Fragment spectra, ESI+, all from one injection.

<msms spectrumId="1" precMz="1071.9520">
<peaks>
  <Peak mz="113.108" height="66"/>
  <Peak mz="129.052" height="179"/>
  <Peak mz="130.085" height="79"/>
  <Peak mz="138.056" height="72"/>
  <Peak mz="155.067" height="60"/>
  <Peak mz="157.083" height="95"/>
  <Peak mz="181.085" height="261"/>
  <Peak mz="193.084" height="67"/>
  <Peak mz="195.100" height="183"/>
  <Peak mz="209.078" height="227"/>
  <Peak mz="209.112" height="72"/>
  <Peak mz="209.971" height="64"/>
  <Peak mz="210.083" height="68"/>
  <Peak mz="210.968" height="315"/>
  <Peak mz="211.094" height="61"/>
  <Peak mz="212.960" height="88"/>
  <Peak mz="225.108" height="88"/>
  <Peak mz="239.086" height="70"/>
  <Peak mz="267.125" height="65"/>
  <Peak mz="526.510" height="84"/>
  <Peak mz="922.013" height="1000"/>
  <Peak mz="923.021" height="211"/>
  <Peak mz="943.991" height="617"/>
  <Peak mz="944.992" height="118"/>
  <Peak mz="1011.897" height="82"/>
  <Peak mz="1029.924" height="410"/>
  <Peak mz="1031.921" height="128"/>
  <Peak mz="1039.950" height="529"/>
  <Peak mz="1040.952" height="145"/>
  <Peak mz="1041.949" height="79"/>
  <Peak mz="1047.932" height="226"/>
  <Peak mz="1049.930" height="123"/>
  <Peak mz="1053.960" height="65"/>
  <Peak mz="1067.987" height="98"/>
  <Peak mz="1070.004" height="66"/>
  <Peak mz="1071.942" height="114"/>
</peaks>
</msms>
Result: No confident formula. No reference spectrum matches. RT 827 s.

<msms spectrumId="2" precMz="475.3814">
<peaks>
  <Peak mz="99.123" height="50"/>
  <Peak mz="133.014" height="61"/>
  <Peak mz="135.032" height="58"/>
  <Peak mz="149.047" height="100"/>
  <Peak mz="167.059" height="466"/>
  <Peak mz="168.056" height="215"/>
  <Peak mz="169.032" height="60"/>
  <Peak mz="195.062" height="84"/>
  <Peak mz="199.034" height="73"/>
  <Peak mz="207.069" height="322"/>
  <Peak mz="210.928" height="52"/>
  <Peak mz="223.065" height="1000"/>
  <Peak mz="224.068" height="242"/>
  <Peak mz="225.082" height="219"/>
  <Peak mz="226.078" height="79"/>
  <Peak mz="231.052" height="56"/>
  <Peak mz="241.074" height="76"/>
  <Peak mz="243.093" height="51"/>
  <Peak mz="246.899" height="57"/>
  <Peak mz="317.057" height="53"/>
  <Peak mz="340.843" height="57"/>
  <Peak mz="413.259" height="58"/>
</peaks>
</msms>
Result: Likely siloxane background ion. RT 828 s.

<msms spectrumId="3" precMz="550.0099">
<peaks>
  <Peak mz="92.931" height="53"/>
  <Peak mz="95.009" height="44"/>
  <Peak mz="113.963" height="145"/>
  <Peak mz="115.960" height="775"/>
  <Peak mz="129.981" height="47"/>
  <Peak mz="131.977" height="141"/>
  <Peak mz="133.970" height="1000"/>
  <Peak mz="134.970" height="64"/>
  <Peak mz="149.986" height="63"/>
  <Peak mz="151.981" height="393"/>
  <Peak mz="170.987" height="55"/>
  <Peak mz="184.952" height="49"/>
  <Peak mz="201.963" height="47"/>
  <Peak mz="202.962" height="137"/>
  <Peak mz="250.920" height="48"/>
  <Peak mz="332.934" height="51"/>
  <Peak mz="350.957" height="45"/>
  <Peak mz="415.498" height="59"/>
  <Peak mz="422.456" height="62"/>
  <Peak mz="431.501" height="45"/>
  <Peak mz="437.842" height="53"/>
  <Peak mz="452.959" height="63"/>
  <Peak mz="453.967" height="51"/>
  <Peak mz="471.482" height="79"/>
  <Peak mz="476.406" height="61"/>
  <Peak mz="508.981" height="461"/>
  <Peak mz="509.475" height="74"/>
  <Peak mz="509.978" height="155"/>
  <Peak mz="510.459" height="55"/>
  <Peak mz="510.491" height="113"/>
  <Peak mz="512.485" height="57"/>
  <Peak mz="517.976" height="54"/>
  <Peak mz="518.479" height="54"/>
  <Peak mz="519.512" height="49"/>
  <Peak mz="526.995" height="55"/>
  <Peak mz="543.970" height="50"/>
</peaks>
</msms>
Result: Likely inorganic or metal-containing ion. RT 833 s.

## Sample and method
Instrument: maXis
Preparation in this study: Synthetic standards diluted 1 in 50 and analysed by LC-MS/MS on a Bruker maXis instrument.
Study design: Synthetic bile acids (cholic and muricholic acid) conjugated with amino acids (tyrosine, leucine, isoleucine, phenylalanine) were analysed as reference standards. The set supports spectral library building rather than a biological comparison.
Method: Bruker maXis, 1 in 50 dilution
Material: cholic acid conjugated with leucine
Run type: standard
Dataset: Amino Acid Conjugate Bile Acids
